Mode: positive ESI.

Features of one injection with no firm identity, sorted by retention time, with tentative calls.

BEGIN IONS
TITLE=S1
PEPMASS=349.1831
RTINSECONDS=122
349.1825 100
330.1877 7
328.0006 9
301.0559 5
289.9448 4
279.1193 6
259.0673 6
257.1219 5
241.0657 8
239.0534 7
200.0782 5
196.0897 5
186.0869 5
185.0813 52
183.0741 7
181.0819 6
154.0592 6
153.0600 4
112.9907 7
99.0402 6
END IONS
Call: Best ion formula, uncertain: C14H30NaO8+. This ion alone may not settle the call.

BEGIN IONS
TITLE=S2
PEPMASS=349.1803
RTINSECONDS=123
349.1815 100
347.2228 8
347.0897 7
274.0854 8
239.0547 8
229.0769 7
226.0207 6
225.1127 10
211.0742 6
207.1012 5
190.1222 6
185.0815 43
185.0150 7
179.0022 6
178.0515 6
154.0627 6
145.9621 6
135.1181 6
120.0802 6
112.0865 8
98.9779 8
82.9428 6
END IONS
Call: Low-mass fragments fit 120.0802 C8H10N+, 112.0865 C5H10N3+.

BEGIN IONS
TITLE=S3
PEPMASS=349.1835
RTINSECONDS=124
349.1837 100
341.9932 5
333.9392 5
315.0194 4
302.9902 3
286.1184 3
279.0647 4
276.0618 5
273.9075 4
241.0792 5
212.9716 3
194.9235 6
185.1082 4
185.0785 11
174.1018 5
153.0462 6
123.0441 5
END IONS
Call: Best ion formula, uncertain: C14H30NaO8+. This ion alone may not settle the call.
